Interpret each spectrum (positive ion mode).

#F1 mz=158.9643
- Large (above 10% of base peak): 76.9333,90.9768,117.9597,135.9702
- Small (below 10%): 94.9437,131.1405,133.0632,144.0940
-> Reads as inorganic or metal-containing ion. (p = 0.80). It comes off at 7.3 min.

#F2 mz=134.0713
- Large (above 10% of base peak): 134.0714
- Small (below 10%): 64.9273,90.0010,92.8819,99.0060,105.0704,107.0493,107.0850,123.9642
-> Tentative composition C7H8N3+. A better scan would help confirm this. It comes off at 7.7 min.

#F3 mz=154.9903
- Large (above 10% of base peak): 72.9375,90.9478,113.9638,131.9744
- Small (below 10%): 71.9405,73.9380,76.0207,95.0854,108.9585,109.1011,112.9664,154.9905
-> Reads as inorganic or metal-containing ion. (p = 0.80). It comes off at 6.6 min.

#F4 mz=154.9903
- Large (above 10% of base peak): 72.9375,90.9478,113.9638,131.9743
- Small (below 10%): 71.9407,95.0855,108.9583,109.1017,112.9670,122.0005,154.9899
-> Reads as inorganic or metal-containing ion. (p = 0.80). It comes off at 7.3 min.

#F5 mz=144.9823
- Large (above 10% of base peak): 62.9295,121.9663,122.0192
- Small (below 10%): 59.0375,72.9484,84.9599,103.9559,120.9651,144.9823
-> Reads as inorganic or metal-containing ion. (p = 0.80). It comes off at 7.7 min.

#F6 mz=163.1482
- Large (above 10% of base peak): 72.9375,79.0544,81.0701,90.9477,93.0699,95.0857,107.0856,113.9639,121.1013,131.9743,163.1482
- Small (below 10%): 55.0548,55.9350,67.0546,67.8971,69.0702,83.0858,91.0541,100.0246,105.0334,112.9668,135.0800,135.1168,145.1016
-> Composition C12H19+; not identified further. (p = 0.99). It comes off at 6.9 min.
Assigned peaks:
  163.1482 C12H19+ (precursor)
  135.1168 C10H15+ loss of C2H4
  121.1013 C9H13+ loss of C3H6
  107.0856 C8H11+ loss of C4H8
  95.0857 C7H11+ loss of C5H8
  93.0699 C7H9+ loss of C5H10
  83.0858 C6H11+ loss of C6H8
  81.0701 C6H9+ loss of C6H10
  79.0544 C6H7+ loss of C6H12
  69.0702 C5H9+ loss of C7H10
  55.0548 C4H7+

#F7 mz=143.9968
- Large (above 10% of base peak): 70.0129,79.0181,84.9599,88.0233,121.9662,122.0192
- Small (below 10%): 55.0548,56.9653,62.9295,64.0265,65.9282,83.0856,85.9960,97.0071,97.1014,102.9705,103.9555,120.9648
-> Low-mass fragments fit 79.0181 C5H3O+. No confident formula. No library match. It comes off at 6.9 min.

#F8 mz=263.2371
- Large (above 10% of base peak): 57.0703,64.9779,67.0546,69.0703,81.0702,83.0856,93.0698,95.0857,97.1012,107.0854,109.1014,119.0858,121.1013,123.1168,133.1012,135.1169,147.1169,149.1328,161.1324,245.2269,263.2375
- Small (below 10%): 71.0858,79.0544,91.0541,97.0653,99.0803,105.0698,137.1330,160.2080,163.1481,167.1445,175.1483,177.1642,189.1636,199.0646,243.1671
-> Composition C18H31O+; not identified further. (p = 1.00). It comes off at 7.0 min.
Assigned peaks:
  263.2375 C18H31O+ (precursor)
  245.2269 C18H29+ loss of H2O
  189.1636 C14H21+ loss of C4H10O
  177.1642 C13H21+ loss of C5H10O
  175.1483 C13H19+ loss of C5H12O
  163.1481 C12H19+
  161.1324 C12H17+
  149.1328 C11H17+
  147.1169 C11H15+
  137.1330 C10H17+
  135.1169 C10H15+
  133.1012 C10H13+
  123.1168 C9H15+
  121.1013 C9H13+
  119.0858 C9H11+
  109.1014 C8H13+
  107.0854 C8H11+
  105.0698 C8H9+
  99.0803 C6H11O+
  97.1012 C7H13+
  97.0653 C6H9O+
  95.0857 C7H11+
  93.0698 C7H9+
  91.0541 C7H7+
  83.0856 C6H11+
  81.0702 C6H9+
  79.0544 C6H7+
  71.0858 C5H11+
  69.0703 C5H9+
  67.0546 C5H7+
  57.0703 C4H9+

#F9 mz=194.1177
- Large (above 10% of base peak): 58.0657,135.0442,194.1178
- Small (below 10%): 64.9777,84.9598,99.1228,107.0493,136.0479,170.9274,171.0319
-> Tentatively (4-carboxyphenyl)methyl-trimethylazanium, C[N+](C)(C)Cc1ccc(C(=O)O)cc1 (C11H16NO2, [M]+). (p = 0.58). It comes off at 6.7 min.
Assigned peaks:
  194.1178 C11H16NO2+ (precursor)
  135.0442 C8H7O2+ loss of C3H9N
  107.0493 C7H7O+ loss of C4H9NO
  58.0657 C3H8N+
Candidates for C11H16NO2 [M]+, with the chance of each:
  (4-carboxyphenyl)methyl-trimethylazanium, C[N+](C)(C)Cc1ccc(C(=O)O)cc1, p=0.58
  (3-carboxyphenyl)methyl-trimethylazanium, C[N+](C)(C)Cc1cccc(C(=O)O)c1, p=0.06
  not listed, p=0.36

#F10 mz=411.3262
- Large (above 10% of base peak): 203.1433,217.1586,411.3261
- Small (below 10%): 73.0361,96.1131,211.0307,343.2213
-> Tentative composition C28H43O2+. (p = 0.81). It comes off at 7.2 min.
Assigned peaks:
  411.3261 C28H43O2+ (precursor)
  217.1586 C15H21O+
  203.1433 C14H19O+

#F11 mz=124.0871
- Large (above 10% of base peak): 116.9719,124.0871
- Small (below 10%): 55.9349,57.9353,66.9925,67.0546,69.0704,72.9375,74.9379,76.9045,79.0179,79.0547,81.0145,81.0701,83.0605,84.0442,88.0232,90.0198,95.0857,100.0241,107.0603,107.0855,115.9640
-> Composition C6H10N3+; not identified further. It comes off at 7.6 min.

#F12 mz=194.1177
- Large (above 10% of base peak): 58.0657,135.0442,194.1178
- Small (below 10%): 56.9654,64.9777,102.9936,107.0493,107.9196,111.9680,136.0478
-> Tentatively (4-carboxyphenyl)methyl-trimethylazanium, C[N+](C)(C)Cc1ccc(C(=O)O)cc1 (C11H16NO2, [M]+). (p = 0.58). It comes off at 7.2 min.
Assigned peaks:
  194.1178 C11H16NO2+ (precursor)
  135.0442 C8H7O2+ loss of C3H9N
  107.0493 C7H7O+ loss of C4H9NO
  58.0657 C3H8N+
Candidates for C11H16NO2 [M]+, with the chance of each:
  (4-carboxyphenyl)methyl-trimethylazanium, C[N+](C)(C)Cc1ccc(C(=O)O)cc1, p=0.58
  (3-carboxyphenyl)methyl-trimethylazanium, C[N+](C)(C)Cc1cccc(C(=O)O)c1, p=0.06
  not listed, p=0.36

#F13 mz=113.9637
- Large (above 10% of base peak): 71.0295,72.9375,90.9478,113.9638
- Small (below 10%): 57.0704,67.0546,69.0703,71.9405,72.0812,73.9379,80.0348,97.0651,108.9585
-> Probably not a sample metabolite as such: iron adduct ion, FeC2H4NO+. (p = 0.97). It comes off at 6.9 min.

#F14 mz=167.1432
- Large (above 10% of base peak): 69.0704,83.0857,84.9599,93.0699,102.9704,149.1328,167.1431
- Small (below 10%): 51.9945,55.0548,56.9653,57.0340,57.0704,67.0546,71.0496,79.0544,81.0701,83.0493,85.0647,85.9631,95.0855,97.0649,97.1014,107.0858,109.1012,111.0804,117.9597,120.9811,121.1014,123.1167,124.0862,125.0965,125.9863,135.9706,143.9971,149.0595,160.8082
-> Composition C11H19O+; not identified further. Some main peaks are unassigned, so the spectrum may be mixed. It comes off at 6.9 min.

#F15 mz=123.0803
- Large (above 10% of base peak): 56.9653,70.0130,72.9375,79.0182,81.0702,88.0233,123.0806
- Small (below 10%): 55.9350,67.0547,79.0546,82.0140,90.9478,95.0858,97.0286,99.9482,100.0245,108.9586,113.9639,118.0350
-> C8H11O+; most likely C8H10O as [M+H]+. No structure assigned. It comes off at 7.1 min.

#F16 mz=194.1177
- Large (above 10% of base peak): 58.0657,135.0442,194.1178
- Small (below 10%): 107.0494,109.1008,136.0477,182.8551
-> Tentatively (4-carboxyphenyl)methyl-trimethylazanium, C[N+](C)(C)Cc1ccc(C(=O)O)cc1 (C11H16NO2, [M]+). (p = 0.58). It comes off at 7.7 min.
Assigned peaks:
  194.1178 C11H16NO2+ (precursor)
  135.0442 C8H7O2+ loss of C3H9N
  58.0657 C3H8N+
Candidates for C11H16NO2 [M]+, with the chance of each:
  (4-carboxyphenyl)methyl-trimethylazanium, C[N+](C)(C)Cc1ccc(C(=O)O)cc1, p=0.58
  (3-carboxyphenyl)methyl-trimethylazanium, C[N+](C)(C)Cc1cccc(C(=O)O)c1, p=0.06
  not listed, p=0.36

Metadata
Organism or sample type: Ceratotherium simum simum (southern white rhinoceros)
Instrument: Q Exactive
Study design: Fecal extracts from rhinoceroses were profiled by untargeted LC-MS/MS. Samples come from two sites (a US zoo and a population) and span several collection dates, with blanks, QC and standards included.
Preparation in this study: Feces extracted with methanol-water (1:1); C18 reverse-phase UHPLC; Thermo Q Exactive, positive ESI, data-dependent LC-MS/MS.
This injection: extract: methanol-water (1:1); setting: zoo; method: C18 reverse phase, positive ESI, Q Exactive; health: healthy; sex: female; latitude and longitude as deposited: 32.88 N, 117.23 W; material: feces
Project: SD Zoo - Rhino fecal samples 2019
